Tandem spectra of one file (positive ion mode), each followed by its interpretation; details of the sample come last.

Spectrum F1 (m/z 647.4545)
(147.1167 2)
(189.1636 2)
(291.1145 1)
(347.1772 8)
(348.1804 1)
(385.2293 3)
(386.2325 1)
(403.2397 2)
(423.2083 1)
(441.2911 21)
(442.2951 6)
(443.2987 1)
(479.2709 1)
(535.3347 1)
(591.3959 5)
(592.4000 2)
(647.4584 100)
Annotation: [M+H]+ of C42H63O3P; a weak lead is Irgafos 168, CC(C)(C)c1ccc(OP(Oc2ccc(C(C)(C)C)cc2C(C)(C)C)Oc2ccc(C(C)(C)C)cc2C(C)(C)C)c(C(C)(C)C)c1 or something close to it. Class: Benzene and substituted derivatives. Estimated probability 0.50. RT 63.5 min.
Structure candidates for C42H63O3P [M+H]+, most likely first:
Irgafos 168, CC(C)(C)c1ccc(OP(Oc2ccc(C(C)(C)C)cc2C(C)(C)C)Oc2ccc(C(C)(C)C)cc2C(C)(C)C)c(C(C)(C)C)c1 (38%)
tris(3,5-ditert-butylphenyl) phosphite, CC(C)(C)c1cc(OP(Oc2cc(C(C)(C)C)cc(C(C)(C)C)c2)Oc2cc(C(C)(C)C)cc(C(C)(C)C)c2)cc(C(C)(C)C)c1 (3%)
other (59%)
Annotated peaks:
147.1167 C11H15+
189.1636 C14H21+
403.2397 C24H36O3P+
591.3959 C38H56O3P+ (C4H8 lost)
647.4584 precursor

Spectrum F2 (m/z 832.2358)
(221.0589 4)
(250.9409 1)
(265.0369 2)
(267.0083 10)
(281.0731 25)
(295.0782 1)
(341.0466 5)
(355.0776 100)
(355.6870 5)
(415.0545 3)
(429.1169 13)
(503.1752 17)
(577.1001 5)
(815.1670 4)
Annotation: Likely siloxane background ion. This scan alone may not settle the call. Estimated probability 0.93. RT 63.6 min.

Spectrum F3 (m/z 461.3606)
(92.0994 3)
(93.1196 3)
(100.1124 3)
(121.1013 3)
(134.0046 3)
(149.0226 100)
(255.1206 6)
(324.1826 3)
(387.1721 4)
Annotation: C29H49O4+; most likely C29H48O4 as [M+H]+. No structure assigned. Class: Benzene and substituted derivatives. Estimated probability 0.92. RT 64.0 min.
Structure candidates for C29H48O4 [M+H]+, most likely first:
1-O-decyl 2-O-undecyl benzene-1,2-dicarboxylate, CCCCCCCCCCCOC(=O)c1ccccc1C(=O)OCCCCCCCCCC (16%)
2-henicosoxycarbonylbenzoic acid, CCCCCCCCCCCCCCCCCCCCCOC(=O)c1ccccc1C(=O)O (10%)
2-O-heptan-2-yl 1-O-tetradecyl benzene-1,2-dicarboxylate, CCCCCCCCCCCCCCOC(=O)c1ccccc1C(=O)OC(C)CCCCC (3%)
other (71%)
Annotated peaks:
149.0226 C8H5O3+

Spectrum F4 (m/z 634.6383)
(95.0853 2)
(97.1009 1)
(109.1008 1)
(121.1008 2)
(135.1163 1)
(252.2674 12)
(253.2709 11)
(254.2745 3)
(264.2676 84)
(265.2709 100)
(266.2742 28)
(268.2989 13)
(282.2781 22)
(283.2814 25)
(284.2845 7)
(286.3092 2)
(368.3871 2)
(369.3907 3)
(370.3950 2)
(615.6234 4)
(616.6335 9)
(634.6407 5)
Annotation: Best ion formula, uncertain: C42H82NO2+. What was isolated is the M+2 isotope of that ion. RT 64.3 min.

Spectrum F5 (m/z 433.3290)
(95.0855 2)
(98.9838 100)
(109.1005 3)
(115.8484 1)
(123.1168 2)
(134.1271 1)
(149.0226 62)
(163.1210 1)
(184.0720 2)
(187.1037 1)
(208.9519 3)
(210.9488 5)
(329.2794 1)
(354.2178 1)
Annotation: Best ion formula, uncertain: C27H45O4+. Some main peaks are unassigned, so the spectrum may be mixed. RT 64.4 min.

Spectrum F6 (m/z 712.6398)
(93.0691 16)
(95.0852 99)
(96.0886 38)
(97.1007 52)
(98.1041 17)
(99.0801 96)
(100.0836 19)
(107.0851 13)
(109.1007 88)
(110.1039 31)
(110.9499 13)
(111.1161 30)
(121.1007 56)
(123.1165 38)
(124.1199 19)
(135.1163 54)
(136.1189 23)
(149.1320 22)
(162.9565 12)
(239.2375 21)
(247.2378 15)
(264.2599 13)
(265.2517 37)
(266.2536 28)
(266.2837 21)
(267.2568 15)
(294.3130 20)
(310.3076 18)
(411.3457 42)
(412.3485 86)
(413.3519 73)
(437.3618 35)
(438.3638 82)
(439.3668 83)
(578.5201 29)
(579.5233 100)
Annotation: Best ion formula, uncertain: C43H86NO6+. This scan alone may not settle the call. RT 64.9 min.

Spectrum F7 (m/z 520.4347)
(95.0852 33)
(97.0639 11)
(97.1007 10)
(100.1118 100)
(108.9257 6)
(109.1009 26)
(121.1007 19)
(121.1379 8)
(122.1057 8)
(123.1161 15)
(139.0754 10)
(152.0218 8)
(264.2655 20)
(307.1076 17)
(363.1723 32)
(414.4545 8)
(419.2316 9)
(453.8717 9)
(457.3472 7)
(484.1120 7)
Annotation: Small ions: 139.0754 C8H11O2+, 123.1161 C9H15+, 121.1007 C9H13+, 109.1009 C8H13+, 100.1118 C6H14N+, 97.1007 C7H13+, 95.0852 C7H11+. Formula: undetermined. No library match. RT 65.0 min.

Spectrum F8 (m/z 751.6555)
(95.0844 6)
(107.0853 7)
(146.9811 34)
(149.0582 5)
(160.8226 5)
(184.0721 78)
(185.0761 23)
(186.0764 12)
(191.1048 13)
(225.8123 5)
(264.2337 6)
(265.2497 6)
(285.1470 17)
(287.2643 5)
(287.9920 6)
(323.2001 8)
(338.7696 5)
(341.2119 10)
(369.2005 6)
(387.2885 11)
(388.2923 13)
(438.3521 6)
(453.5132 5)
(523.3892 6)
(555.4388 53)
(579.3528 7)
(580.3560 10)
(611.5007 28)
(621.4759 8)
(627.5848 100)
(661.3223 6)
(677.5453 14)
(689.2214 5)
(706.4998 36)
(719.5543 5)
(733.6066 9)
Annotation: Small ions: 107.0853 C8H11+, 95.0844 C7H11+. Formula: undetermined. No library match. RT 65.0 min.

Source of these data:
Source: Mus musculus
Mass spectrometer: LTQ Orbitrap Velos Pro
Preparation in this study: Lung homogenized in ammonium bicarbonate; MPLEx chloroform/methanol extraction, lipid (organic) phase analysed by LC-MS/MS on LTQ Orbitrap Velos Pro, positive mode.
Treatment: mock inoculation (PBS)
Method: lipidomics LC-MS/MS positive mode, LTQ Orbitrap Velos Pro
Time: 7 days
Material: lung
Data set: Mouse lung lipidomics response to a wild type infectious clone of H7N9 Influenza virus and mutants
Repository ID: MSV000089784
